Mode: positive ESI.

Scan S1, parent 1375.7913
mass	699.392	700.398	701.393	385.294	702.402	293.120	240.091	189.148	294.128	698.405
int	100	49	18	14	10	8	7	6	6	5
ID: The ion is C68H120NaO26+. Another ion of the same compound would help confirm this. Much of the strong signal is not assigned to this ion. Retention time: 7.3 min.

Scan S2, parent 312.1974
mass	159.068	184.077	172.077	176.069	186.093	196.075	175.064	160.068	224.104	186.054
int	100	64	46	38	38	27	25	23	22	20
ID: Unknown. Retention time: 6.6 min.

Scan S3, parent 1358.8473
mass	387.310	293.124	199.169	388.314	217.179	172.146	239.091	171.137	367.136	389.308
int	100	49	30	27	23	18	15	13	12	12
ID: Best ion formula, uncertain: C68H125O26+. What was isolated is the M+1 isotope of that ion. Retention time: 7.6 min.

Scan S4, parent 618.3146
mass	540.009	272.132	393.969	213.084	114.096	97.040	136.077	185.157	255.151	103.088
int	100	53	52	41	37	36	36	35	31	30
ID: Fragments with one fitting formula: 103.088 C4H11N2O+, 97.040 C4H5N2O+. Retention time: 3.4 min.

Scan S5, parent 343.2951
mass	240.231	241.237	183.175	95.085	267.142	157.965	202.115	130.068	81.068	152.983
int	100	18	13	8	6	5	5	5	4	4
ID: The ion is C19H39N2O3+. Class: Carboxylic acids and derivatives. This scan alone may not settle the call. Retention time: 5.4 min.

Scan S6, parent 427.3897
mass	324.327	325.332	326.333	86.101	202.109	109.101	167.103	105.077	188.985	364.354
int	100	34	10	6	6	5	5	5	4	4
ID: Tentatively carboxymethyl-dimethyl-[3-(octadecanoylamino)propyl]azanium, CCCCCCCCCCCCCCCCCC(=O)NCCC[N+](C)(C)CC(=O)[O-] or a related isomer (C25H50N2O3, [M+H]+). Retention time: 7.5 min.
Chance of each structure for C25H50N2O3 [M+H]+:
- carboxymethyl-dimethyl-[3-(octadecanoylamino)propyl]azanium, CCCCCCCCCCCCCCCCCC(=O)NCCC[N+](C)(C)CC(=O)[O-], p=62%
- CC(C)CCCCCCCCCCCCCCC(=O)NCCC[N+](C)(C)CC(=O)[O-], p=6%
- something else, p=32%

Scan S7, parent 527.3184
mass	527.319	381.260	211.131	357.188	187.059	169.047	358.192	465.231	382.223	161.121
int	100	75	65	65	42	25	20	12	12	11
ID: Precursor loses C6H10O4 to 381.260. Retention time: 7.4 min.

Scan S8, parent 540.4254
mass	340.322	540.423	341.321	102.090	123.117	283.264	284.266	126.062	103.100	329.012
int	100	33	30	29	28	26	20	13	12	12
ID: Best ion formula, uncertain: C31H58NO6+. Retention time: 7.9 min.

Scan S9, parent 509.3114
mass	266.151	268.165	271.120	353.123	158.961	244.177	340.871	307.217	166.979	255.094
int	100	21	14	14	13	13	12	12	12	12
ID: Best ion formula, uncertain: C32H42N2NaO2+. This scan alone may not settle the call. Retention time: 5.4 min.

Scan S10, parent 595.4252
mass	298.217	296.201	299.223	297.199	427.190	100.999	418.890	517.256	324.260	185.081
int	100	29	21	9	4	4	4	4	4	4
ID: Best ion formula, uncertain: C40H55N2O2+. Class: Quinolines and derivatives. Retention time: 6.6 min.

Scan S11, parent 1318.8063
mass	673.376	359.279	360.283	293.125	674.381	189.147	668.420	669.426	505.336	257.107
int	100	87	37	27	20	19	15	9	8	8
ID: Best ion formula, uncertain: C64H120NO26+. Another ion of the same compound would help confirm this. Retention time: 7.0 min.

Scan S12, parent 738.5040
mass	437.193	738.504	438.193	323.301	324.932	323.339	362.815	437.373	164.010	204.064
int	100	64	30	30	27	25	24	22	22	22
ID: A weak lead: PE 34:2, C39H74NO8P, [M+Na]+. Retention time: 6.2 min.

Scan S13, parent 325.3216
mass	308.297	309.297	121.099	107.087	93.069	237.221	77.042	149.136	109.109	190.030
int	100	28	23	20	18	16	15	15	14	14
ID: Precursor loses NH3 to 308.297. Likely formula C20H40N2O ([M+H]+, ion C20H41N2O+). Much of the strong signal is not assigned to this ion. Retention time: 6.4 min.

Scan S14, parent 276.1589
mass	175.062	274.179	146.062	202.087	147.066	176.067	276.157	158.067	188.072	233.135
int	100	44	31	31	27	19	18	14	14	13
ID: Likely formula C16H21NO3 ([M+H]+, ion C16H22NO3+). Much of the strong signal is not assigned to this ion. Retention time: 6.2 min.

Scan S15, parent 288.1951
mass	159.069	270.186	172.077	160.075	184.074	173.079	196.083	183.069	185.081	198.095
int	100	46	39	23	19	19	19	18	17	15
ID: Precursor loses H2O to 270.186. Best ion formula, uncertain: C18H26NO2+. Retention time: 4.8 min.

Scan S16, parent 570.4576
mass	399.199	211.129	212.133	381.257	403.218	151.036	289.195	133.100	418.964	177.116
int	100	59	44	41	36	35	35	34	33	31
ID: Best ion formula, uncertain: C29H64NO9+. This spectrum alone may not be enough to confirm it. Much of the strong signal is not assigned to this ion. Retention time: 7.8 min.

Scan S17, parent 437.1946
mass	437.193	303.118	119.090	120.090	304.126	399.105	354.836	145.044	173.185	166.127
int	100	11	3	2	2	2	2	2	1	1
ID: Best ion formula, uncertain: C24H30NaO6+. Retention time: 6.1 min.

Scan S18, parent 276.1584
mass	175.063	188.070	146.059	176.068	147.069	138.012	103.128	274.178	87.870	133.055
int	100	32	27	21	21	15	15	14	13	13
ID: Likely formula C16H21NO3 ([M+H]+, ion C16H22NO3+). Retention time: 7.7 min.

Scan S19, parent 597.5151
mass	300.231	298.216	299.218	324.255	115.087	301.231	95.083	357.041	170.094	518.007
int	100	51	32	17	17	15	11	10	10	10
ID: Fragments with one fitting formula: 115.087 C5H11N2O+. Retention time: 7.1 min.

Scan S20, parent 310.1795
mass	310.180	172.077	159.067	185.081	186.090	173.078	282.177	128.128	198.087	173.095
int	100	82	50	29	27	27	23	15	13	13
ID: Best ion formula, uncertain: C20H24NO2+. Retention time: 5.8 min.

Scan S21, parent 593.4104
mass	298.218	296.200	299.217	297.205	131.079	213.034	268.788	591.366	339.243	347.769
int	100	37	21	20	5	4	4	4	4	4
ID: Best ion formula, uncertain: C38H54N2NaO2+. Another ion of the same compound would help confirm this. Retention time: 6.6 min.

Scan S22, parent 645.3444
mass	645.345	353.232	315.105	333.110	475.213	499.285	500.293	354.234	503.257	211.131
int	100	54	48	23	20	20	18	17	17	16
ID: Precursor loses C6H10O4 to 499.285. Best ion formula, uncertain: C30H54NaO13+. Retention time: 6.3 min.
Chance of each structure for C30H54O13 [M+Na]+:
- CCCCCCCC(CC(=O)O)OC(=O)CC(CCCCC)OC1OC(C)C(O)C(O)C1OC1OC(C)C(O)C(O)C1O, p=11%
- CCCCCCC(CC(=O)O)OC(=O)CC(CCCCCC)OC1OC(C)C(O)C(O)C1OC1OC(C)C(O)C(O)C1O, p=7%
- CCCCCCCC(CC(=O)OC(CCCCC)CC(=O)O)OC1OC(C)C(O)C(O)C1OC1OC(C)C(O)C(O)C1O, p=4%
- something else, p=78%

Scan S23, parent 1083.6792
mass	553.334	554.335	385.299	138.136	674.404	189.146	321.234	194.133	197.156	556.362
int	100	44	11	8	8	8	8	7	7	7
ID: The ion is C56H100NaO18+. Another ion of the same compound would help confirm this. Much of the strong signal is not assigned to this ion. Retention time: 7.9 min.

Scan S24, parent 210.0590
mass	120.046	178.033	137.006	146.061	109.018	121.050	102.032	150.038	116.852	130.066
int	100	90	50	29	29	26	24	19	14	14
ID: Precursor loses CH4O to 178.033, C2H4O2 to 150.038. Fragments with one fitting formula: 130.066 C9H8N+. Retention time: 4.2 min.

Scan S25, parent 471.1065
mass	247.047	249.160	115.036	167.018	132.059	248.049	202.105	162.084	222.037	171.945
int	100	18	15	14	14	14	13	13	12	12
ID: Likely formula C13H8N2O2 ([2M+Na]+, ion C26H16N4NaO4+). Another ion of the same compound would help confirm this. Retention time: 4.8 min.

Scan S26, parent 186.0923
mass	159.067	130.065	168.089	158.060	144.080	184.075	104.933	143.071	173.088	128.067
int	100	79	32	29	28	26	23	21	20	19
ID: Precursor loses C2H4 to 158.060. Best ion formula, uncertain: C12H12NO+. Retention time: 3.6 min.

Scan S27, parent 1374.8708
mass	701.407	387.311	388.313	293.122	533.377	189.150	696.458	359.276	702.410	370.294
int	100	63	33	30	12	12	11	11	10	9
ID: Best ion formula, uncertain: C68H128NO26+. Another ion of the same compound would help confirm this. Retention time: 7.6 min.

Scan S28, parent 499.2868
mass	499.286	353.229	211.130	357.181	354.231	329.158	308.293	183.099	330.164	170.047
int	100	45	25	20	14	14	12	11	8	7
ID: Precursor loses C6H10O4 to 353.229. Tentatively CCCCCCCC(CC(=O)O)OC(=O)CC(CCCCC)OC1OC(C)C(O)C(O)C1O or a related isomer (C24H44O9, [M+Na]+). Class: Fatty Acyls. This scan alone may not settle the call. Retention time: 6.7 min.
Chance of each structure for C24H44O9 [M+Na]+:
- CCCCCCCC(CC(=O)O)OC(=O)CC(CCCCC)OC1OC(C)C(O)C(O)C1O, p=13%
- CCCCCCCC(CC(=O)OC(CCCCC)CC(=O)O)OC1OC(C)C(O)C(O)C1O (in silico), p=4%
- something else, p=83%

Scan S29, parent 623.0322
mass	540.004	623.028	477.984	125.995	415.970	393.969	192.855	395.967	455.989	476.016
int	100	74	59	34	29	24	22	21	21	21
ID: Unassigned. Retention time: 2.7 min.

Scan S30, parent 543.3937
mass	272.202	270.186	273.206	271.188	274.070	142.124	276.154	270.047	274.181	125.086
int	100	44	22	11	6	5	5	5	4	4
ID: Best ion formula, uncertain: C36H51N2O2+. Retention time: 6.3 min.

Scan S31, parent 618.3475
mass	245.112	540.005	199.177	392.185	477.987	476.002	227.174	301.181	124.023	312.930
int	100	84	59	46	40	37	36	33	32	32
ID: Best ion formula, uncertain: C26H48N7O10+. This spectrum alone may not be enough to confirm it. Much of the strong signal is not assigned to this ion. Retention time: 3.9 min.

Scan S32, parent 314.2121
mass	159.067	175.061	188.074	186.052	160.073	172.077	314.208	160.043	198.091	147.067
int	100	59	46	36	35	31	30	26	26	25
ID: The ion is C20H28NO2+. Retention time: 7.3 min.

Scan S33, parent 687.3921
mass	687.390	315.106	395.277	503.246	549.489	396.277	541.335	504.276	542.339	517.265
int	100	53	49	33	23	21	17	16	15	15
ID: Precursor loses C6H10O4 to 541.335. Best ion formula, uncertain: C33H60NaO13+. This scan alone may not settle the call. Retention time: 7.2 min.

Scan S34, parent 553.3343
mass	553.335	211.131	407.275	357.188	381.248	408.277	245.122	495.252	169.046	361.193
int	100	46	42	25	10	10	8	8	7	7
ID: Precursor loses C6H10O4 to 407.275. Likely formula C28H50O9 ([M+Na]+, ion C28H50NaO9+). Class: Fatty Acyls. This scan alone may not settle the call. Retention time: 7.8 min.
Chance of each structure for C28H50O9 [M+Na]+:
- CCCCCCC=CCC(CC(=O)OC(CCCCCCC)CC(=O)O)OC1OC(C)C(O)C(O)C1O, p=11%
- CCCCCCCC=CC(CC(=O)O)OC(=O)CC(CCCCCCC)OC1OC(C)C(O)C(O)C1O (in silico), p=10%
- something else, p=79%

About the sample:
Study organism: Homo sapiens
MS platform: maXis
Preparation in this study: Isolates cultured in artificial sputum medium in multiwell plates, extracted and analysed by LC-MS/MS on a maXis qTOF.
Material: culture
Medium: artificial sputum medium
Title: CF Strains ASM Media
Keywords: Cystic Fibrosis, isolates, pathogen
